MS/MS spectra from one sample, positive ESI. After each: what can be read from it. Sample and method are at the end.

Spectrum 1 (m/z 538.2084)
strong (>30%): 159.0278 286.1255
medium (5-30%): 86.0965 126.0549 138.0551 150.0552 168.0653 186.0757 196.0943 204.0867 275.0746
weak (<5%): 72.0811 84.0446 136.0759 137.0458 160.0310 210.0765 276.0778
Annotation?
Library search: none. Candidate ion formulas, none certain: C24H37NNaO9S+ 0.21; C29H32NO9+ 0.11. By mass alone: 86.0965 C5H12N+. RT = 28 s

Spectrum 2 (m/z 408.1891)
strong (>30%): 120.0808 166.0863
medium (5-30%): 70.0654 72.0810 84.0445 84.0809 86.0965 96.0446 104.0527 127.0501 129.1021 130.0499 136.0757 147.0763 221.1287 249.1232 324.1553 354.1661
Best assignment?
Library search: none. No formula scored well. By mass alone: 130.0499 C5H8NO3+, 120.0808 C8H10N+, 86.0965 C5H12N+, 84.0809 C5H10N+, 84.0445 C4H6NO+, 72.0810 C4H10N+, 70.0654 C4H8N+. RT = 30 s

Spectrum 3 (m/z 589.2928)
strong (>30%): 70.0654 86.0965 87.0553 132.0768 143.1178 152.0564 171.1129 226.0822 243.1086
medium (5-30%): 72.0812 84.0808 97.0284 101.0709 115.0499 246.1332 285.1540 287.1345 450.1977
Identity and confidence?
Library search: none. No formula scored well. By mass alone: 115.0499 C4H7N2O2+, 101.0709 C4H9N2O+, 87.0553 C3H7N2O+, 86.0965 C5H12N+, 84.0808 C5H10N+, 72.0812 C4H10N+, 70.0654 C4H8N+. RT = 30 s

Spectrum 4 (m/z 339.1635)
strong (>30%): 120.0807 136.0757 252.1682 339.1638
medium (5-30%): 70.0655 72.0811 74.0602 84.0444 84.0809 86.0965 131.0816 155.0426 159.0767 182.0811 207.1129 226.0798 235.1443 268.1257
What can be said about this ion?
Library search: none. No formula scored well. By mass alone: 120.0807 C8H10N+, 86.0965 C5H12N+, 84.0809 C5H10N+, 84.0444 C4H6NO+, 74.0602 C3H8NO+, 72.0811 C4H10N+, 70.0655 C4H8N+. RT = 33 s

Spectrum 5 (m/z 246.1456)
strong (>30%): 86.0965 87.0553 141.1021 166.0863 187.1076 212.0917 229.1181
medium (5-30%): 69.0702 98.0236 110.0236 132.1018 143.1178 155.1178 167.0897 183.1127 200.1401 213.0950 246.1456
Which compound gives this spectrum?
[M+H]+ of C10H19N3O4; a weak lead is Asn-Leu, CC(C)CC(NC(=O)C(N)CC(N)=O)C(=O)O or something close to it. Class: Carboxylic acids and derivatives. Estimated probability 0.52. RT = 34 s.
Chance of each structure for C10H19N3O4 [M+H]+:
- Asn-Leu, CC(C)CC(NC(=O)C(N)CC(N)=O)C(=O)O: 40%
- Asparaginyl-Isoleucine, CCC(C)C(NC(=O)C(N)CC(N)=O)C(=O)O: 5%
- not listed: 55%
Assigned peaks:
- m/z 69.0702 C5H9+ (loss of C5H11N3O4)
- m/z 86.0965 C5H12N+ (loss of C5H8N2O4)
- m/z 87.0553 C3H7N2O+ (loss of C7H13NO3)
- m/z 98.0236 C4H4NO2+ (loss of C6H16N2O2)
- m/z 110.0236 C5H4NO2+ (loss of C5H16N2O2)
- m/z 132.1018 C6H14NO2+ (loss of C4H6N2O2)
- m/z 141.1021 C7H13N2O+ (loss of C3H7NO3)
- m/z 143.1178 C7H15N2O+ (loss of C3H5NO3)
- m/z 155.1178 C8H15N2O+ (loss of C2H5NO3)
- m/z 166.0863 C9H12NO2+ (loss of CH8N2O2)
- m/z 183.1127 C9H15N2O2+ (loss of CH5NO2)
- m/z 187.1076 C8H15N2O3+ (loss of C2H5NO)
- m/z 200.1401 C9H18N3O2+ (loss of CH2O2)
- m/z 229.1181 C10H17N2O4+ (loss of NH3)
- m/z 246.1456 C10H20N3O4+ (precursor)

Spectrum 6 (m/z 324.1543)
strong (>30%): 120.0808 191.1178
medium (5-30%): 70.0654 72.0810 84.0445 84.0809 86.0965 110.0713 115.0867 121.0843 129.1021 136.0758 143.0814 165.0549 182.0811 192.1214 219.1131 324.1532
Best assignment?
[M+H]+ of C15H21N3O5; a weak lead is Phe-Ala-Ser, CC(NC(=O)C(N)Cc1ccccc1)C(=O)NC(CO)C(=O)O or something close to it. Estimated probability 0.67. RT = 36 s.
Assigned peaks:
- m/z 70.0654 C4H8N+
- m/z 72.0810 C4H10N+
- m/z 84.0445 C4H6NO+
- m/z 84.0809 C5H10N+
- m/z 86.0965 C5H12N+
- m/z 110.0713 C5H8N3+
- m/z 115.0867 C5H11N2O+
- m/z 120.0808 C8H10N+
- m/z 129.1021 C6H13N2O+ (loss of C9H9NO4)
- m/z 136.0758 C8H10NO+ (loss of C7H12N2O4)
- m/z 143.0814 C6H11N2O2+ (loss of C9H11NO3)
- m/z 165.0549 C9H9O3+ (loss of C6H13N3O2)
- m/z 182.0811 C9H12NO3+ (loss of C6H10N2O2)
- m/z 191.1178 C11H15N2O+ (loss of C4H7NO4)
- m/z 219.1131 C12H15N2O2+ (loss of C3H7NO3)
- m/z 324.1532 C15H22N3O5+ (precursor)

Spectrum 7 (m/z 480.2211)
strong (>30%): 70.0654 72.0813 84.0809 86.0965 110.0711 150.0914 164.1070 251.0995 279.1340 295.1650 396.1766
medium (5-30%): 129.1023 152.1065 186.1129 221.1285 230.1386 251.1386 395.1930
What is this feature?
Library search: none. No formula scored well. By mass alone: 86.0965 C5H12N+, 84.0809 C5H10N+, 72.0813 C4H10N+, 70.0654 C4H8N+. RT = 37 s

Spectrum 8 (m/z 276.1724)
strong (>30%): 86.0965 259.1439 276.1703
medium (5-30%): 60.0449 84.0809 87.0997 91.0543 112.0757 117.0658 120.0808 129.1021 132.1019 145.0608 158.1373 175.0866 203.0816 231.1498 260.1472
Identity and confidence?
Tentative composition C15H22N3O2+. Estimated probability 0.79. RT = 39 s.
Assigned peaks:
- m/z 60.0449 C2H6NO+
- m/z 84.0809 C5H10N+ (loss of C10H12N2O2)
- m/z 86.0965 C5H12N+ (loss of C10H10N2O2)
- m/z 91.0543 C7H7+ (loss of C8H15N3O2)
- m/z 112.0757 C6H10NO+ (loss of C9H12N2O)
- m/z 117.0658 C4H9N2O2+ (loss of C11H13N)
- m/z 120.0808 C8H10N+ (loss of C7H12N2O2)
- m/z 129.1021 C6H13N2O+ (loss of C9H9NO)
- m/z 132.1019 C6H14NO2+ (loss of C9H8N2)
- m/z 175.0866 C10H11N2O+ (loss of C5H11NO)
- m/z 203.0816 C11H11N2O2+ (loss of C4H11N)
- m/z 231.1498 C14H19N2O+ (loss of CH3NO)
- m/z 259.1439 C15H19N2O2+ (loss of NH3)
- m/z 276.1703 C15H22N3O2+ (precursor)

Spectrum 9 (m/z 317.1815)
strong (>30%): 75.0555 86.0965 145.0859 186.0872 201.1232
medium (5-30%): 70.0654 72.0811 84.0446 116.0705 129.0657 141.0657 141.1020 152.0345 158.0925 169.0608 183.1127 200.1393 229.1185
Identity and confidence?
Ion C13H25N4O5+, likely [M+H]+ of C13H24N4O5; structure open. Estimated probability 0.89. RT = 40 s.
Assigned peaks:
- m/z 70.0654 C4H8N+
- m/z 72.0811 C4H10N+
- m/z 75.0555 C2H7N2O+
- m/z 84.0446 C4H6NO+
- m/z 86.0965 C5H12N+
- m/z 116.0705 C5H10NO2+
- m/z 129.0657 C5H9N2O2+ (loss of C8H16N2O3)
- m/z 141.0657 C6H9N2O2+ (loss of C7H16N2O3)
- m/z 141.1020 C7H13N2O+ (loss of C6H12N2O4)
- m/z 145.0859 C7H13O3+ (loss of C6H12N4O2)
- m/z 152.0345 C7H6NO3+ (loss of C6H19N3O2)
- m/z 158.0925 C6H12N3O2+ (loss of C7H13NO3)
- m/z 169.0608 C7H9N2O3+ (loss of C6H16N2O2)
- m/z 183.1127 C9H15N2O2+ (loss of C4H10N2O3)
- m/z 186.0872 C7H12N3O3+ (loss of C6H13NO2)
- m/z 200.1393 C9H18N3O2+ (loss of C4H7NO3)
- m/z 201.1232 C9H17N2O3+ (loss of C4H8N2O2)
- m/z 229.1185 C10H17N2O4+ (loss of C3H8N2O)

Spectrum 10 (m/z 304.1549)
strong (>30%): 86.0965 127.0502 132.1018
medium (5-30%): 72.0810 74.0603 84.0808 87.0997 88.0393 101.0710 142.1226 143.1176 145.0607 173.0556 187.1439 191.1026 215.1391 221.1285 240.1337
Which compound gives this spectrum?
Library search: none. No formula scored well. By mass alone: 101.0710 C4H9N2O+, 88.0393 C3H6NO2+, 86.0965 C5H12N+, 84.0808 C5H10N+, 74.0603 C3H8NO+, 72.0810 C4H10N+. RT = 41 s

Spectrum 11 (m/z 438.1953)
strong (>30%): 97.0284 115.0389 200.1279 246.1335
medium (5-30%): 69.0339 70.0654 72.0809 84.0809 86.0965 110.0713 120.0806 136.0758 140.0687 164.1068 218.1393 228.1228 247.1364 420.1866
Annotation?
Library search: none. Candidate ion formulas, none certain: C16H33NNaO11+ 0.09. Precursor loses H2O to 420.1866. By mass alone: 120.0806 C8H10N+, 115.0389 C5H7O3+, 86.0965 C5H12N+, 84.0809 C5H10N+, 72.0809 C4H10N+, 70.0654 C4H8N+. RT = 43 s

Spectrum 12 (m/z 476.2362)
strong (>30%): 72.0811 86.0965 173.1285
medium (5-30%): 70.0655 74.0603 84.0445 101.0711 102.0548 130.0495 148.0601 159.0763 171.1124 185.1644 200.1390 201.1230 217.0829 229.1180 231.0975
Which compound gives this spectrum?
Ion C19H34N5O9+, likely [M+H]+ of C19H33N5O9; structure open. A better scan would help confirm this. Estimated probability 0.71. RT = 43 s.
Assigned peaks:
- m/z 70.0655 C4H8N+
- m/z 72.0811 C4H10N+
- m/z 74.0603 C3H8NO+
- m/z 84.0445 C4H6NO+
- m/z 86.0965 C5H12N+
- m/z 101.0711 C4H9N2O+
- m/z 102.0548 C4H8NO2+
- m/z 130.0495 C5H8NO3+
- m/z 148.0601 C5H10NO4+
- m/z 159.0763 C6H11N2O3+
- m/z 171.1124 C8H15N2O2+
- m/z 173.1285 C8H17N2O2+
- m/z 185.1644 C10H21N2O+
- m/z 200.1390 C9H18N3O2+
- m/z 201.1230 C9H17N2O3+
- m/z 217.0829 C8H13N2O5+
- m/z 229.1180 C10H17N2O4+
- m/z 231.0975 C9H15N2O5+

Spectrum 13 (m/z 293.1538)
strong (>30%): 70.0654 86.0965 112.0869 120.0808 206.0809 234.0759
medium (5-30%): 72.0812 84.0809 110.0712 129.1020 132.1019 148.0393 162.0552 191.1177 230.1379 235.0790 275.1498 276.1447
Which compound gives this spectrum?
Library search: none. No formula scored well. By mass alone: 120.0808 C8H10N+, 86.0965 C5H12N+, 84.0809 C5H10N+, 72.0812 C4H10N+, 70.0654 C4H8N+. RT = 49 s

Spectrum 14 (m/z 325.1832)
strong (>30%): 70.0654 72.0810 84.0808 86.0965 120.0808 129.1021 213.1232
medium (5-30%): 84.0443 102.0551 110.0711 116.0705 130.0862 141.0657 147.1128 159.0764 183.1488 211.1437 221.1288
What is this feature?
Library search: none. No formula scored well. By mass alone: 141.0657 C6H9N2O2+, 120.0808 C8H10N+, 116.0705 C5H10NO2+, 102.0551 C4H8NO2+, 86.0965 C5H12N+, 84.0808 C5H10N+, 84.0443 C4H6NO+, 72.0810 C4H10N+, 70.0654 C4H8N+. RT = 53 s

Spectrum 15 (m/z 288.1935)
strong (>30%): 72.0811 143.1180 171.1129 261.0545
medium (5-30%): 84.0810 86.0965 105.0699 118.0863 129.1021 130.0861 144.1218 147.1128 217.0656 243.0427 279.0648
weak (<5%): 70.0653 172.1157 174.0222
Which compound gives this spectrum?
[M+H]+ of C13H25N3O4; a weak lead is Ala-Val-Val, CC(N)C(=O)NC(C(=O)NC(C(=O)O)C(C)C)C(C)C or something close to it. Estimated probability 0.59. RT = 58 s.
Chance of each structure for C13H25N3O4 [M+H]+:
- Ala-Val-Val, CC(N)C(=O)NC(C(=O)NC(C(=O)O)C(C)C)C(C)C: 59%
- not listed: 41%
Assigned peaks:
- m/z 70.0653 C4H8N+
- m/z 72.0811 C4H10N+
- m/z 84.0810 C5H10N+
- m/z 86.0965 C5H12N+
- m/z 105.0699 C8H9+ (loss of C5H17N3O4)
- m/z 118.0863 C5H12NO2+ (loss of C8H14N2O2)
- m/z 129.1021 C6H13N2O+ (loss of C7H13NO3)
- m/z 130.0861 C6H12NO2+ (loss of C7H14N2O2)
- m/z 143.1180 C7H15N2O+ (loss of C6H11NO3)
- m/z 147.1128 C6H15N2O2+ (loss of C7H11NO2)
- m/z 171.1129 C8H15N2O2+ (loss of C5H11NO2)

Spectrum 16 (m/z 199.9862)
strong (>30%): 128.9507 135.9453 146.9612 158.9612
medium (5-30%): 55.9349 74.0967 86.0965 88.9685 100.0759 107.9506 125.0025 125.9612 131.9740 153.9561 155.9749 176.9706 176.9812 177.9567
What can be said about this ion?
Reads as inorganic or metal-containing ion. Estimated probability 0.80. RT = 63 s

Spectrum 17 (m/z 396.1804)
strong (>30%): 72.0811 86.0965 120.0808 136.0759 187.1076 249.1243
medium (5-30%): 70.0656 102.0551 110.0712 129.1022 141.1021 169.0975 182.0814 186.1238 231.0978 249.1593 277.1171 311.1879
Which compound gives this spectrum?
Tentative composition C15H30N3O7S+. This ion alone may not settle the call. Estimated probability 0.50. RT = 74 s.
Assigned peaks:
- m/z 70.0656 C4H8N+
- m/z 72.0811 C4H10N+
- m/z 86.0965 C5H12N+
- m/z 102.0551 C4H8NO2+
- m/z 110.0712 C5H8N3+
- m/z 120.0808 C8H10N+
- m/z 129.1022 C6H13N2O+
- m/z 136.0759 C8H10NO+
- m/z 141.1021 C7H13N2O+
- m/z 169.0975 C8H13N2O2+
- m/z 182.0814 C9H12NO3+
- m/z 186.1238 C8H16N3O2+
- m/z 187.1076 C8H15N2O3+
- m/z 231.0978 C9H15N2O5+ (loss of C6H15NO2S)
- m/z 249.1243 C13H17N2O3+ (loss of C2H13NO4S)
- m/z 249.1593 C14H21N2O2+ (loss of CH9NO5S)
- m/z 277.1171 C14H17N2O4+ (loss of CH13NO3S)

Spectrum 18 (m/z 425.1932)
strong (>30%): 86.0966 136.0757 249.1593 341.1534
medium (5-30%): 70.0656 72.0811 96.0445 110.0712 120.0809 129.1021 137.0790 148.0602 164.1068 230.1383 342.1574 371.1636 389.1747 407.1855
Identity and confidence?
Tentative composition C20H29N2O8+. A better scan would help confirm this. Estimated probability 0.69. RT = 75 s.
Chance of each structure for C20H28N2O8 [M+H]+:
- O=C(O)C(Cc1ccccc1)NC(=O)C1CCCN1CC(=O)C(O)C(O)C(O)CO (in silico): 7%
- O=C(O)C(Cc1ccccc1)NC(=O)C1CCCN1CC1(O)OC(CO)C(O)C1O (in silico): 5%
- not listed: 88%
Assigned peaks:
- m/z 70.0656 C4H8N+
- m/z 72.0811 C4H10N+
- m/z 86.0966 C5H12N+
- m/z 96.0445 C5H6NO+
- m/z 120.0809 C8H10N+
- m/z 129.1021 C6H13N2O+
- m/z 136.0757 C8H10NO+
- m/z 148.0602 C5H10NO4+
- m/z 164.1068 C10H14NO+
- m/z 230.1383 C11H20NO4+ (loss of C9H9NO4)
- m/z 249.1593 C14H21N2O2+ (loss of C6H8O6)

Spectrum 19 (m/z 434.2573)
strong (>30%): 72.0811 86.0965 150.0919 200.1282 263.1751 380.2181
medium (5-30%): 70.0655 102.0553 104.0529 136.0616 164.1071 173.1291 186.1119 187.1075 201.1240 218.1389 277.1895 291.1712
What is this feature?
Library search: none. No formula scored well. By mass alone: 150.0919 C9H12NO+, 102.0553 C4H8NO2+, 86.0965 C5H12N+, 72.0811 C4H10N+, 70.0655 C4H8N+. RT = 78 s

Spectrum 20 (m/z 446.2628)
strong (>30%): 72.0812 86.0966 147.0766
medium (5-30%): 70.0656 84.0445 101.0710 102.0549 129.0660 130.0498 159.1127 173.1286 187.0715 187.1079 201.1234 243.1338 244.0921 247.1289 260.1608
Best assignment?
Ion C19H36N5O7+, likely [M+H]+ of C19H35N5O7; structure open. A better scan would help confirm this. Estimated probability 0.76. RT = 81 s.
Assigned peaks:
- m/z 70.0656 C4H8N+
- m/z 72.0812 C4H10N+
- m/z 84.0445 C4H6NO+
- m/z 86.0966 C5H12N+
- m/z 101.0710 C4H9N2O+
- m/z 102.0549 C4H8NO2+
- m/z 129.0660 C5H9N2O2+
- m/z 130.0498 C5H8NO3+
- m/z 147.0766 C5H11N2O3+
- m/z 159.1127 C7H15N2O2+
- m/z 173.1286 C8H17N2O2+
- m/z 187.0715 C7H11N2O4+
- m/z 187.1079 C8H15N2O3+
- m/z 201.1234 C9H17N2O3+
- m/z 243.1338 C11H19N2O4+
- m/z 244.0921 C9H14N3O5+
- m/z 247.1289 C10H19N2O5+ (loss of C9H17N3O2)
- m/z 260.1608 C11H22N3O4+ (loss of C8H14N2O3)

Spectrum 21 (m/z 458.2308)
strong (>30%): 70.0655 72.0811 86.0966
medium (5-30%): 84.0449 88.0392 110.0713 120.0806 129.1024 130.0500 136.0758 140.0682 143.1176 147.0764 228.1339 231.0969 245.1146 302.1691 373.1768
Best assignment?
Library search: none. Candidate ion formulas, none certain: C21H36N3O6S+ 0.12. By mass alone: 130.0500 C5H8NO3+, 120.0806 C8H10N+, 88.0392 C3H6NO2+, 86.0966 C5H12N+, 84.0449 C4H6NO+, 72.0811 C4H10N+, 70.0655 C4H8N+. RT = 84 s

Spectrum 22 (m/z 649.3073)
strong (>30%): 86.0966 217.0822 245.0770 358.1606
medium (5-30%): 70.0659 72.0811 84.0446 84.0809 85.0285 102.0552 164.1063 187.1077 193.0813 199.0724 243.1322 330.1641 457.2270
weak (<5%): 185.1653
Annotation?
Ion C26H45N6O13+, likely [M+H]+ of C26H44N6O13; structure open. Class: Polypeptides. Estimated probability 0.89. RT = 88 s.
Assigned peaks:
- m/z 70.0659 C4H8N+
- m/z 72.0811 C4H10N+
- m/z 84.0446 C4H6NO+
- m/z 84.0809 C5H10N+
- m/z 85.0285 C4H5O2+
- m/z 86.0966 C5H12N+
- m/z 102.0552 C4H8NO2+
- m/z 164.1063 C10H14NO+
- m/z 185.1653 C10H21N2O+
- m/z 187.1077 C8H15N2O3+
- m/z 193.0813 C6H13N2O5+
- m/z 358.1606 C15H24N3O7+

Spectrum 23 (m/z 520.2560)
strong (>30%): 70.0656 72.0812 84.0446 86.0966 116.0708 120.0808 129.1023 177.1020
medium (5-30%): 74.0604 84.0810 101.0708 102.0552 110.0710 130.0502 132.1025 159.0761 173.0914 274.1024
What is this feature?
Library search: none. No formula scored well. By mass alone: 159.0761 C6H11N2O3+, 132.1025 C6H14NO2+, 130.0502 C5H8NO3+, 120.0808 C8H10N+, 116.0708 C5H10NO2+, 102.0552 C4H8NO2+, 101.0708 C4H9N2O+, 86.0966 C5H12N+, 84.0810 C5H10N+, 84.0446 C4H6NO+, 74.0604 C3H8NO+, 72.0812 C4H10N+, 70.0656 C4H8N+. RT = 88 s

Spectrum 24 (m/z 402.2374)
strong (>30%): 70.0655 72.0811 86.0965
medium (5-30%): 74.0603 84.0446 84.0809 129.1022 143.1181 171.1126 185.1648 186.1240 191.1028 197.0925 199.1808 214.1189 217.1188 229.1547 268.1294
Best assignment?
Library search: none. Candidate ion formulas, none certain: C22H32N3O4+ 0.64. If right, neutral C22H31N3O4, [M+H]+. If C22H32N3O4+: fragment formulas: 268.1294 C12H18N3O4+, 229.1547 C11H21N2O3+, 217.1188 C9H17N2O4+, 214.1189 C9H16N3O3+, 199.1808 C11H23N2O+, 197.0925 C9H13N2O3+, 191.1028 C7H15N2O4+, 186.1240 C8H16N3O2+, 185.1648 C10H21N2O+, 171.1126 C8H15N2O2+, 143.1181 C7H15N2O+, 129.1022 C6H13N2O+, 86.0965 C5H12N+, 84.0809 C5H10N+, 84.0446 C4H6NO+, 74.0603 C3H8NO+, 72.0811 C4H10N+, 70.0655 C4H8N+. RT = 92 s

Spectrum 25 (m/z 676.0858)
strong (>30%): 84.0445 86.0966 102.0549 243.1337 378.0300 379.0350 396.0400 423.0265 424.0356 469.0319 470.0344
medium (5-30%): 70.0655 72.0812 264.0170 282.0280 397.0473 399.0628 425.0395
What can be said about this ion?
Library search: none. No formula scored well. By mass alone: 102.0549 C4H8NO2+, 86.0966 C5H12N+, 84.0445 C4H6NO+, 72.0812 C4H10N+, 70.0655 C4H8N+. RT = 97 s

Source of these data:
Organism: Mus musculus
Instrument: Q Exactive
This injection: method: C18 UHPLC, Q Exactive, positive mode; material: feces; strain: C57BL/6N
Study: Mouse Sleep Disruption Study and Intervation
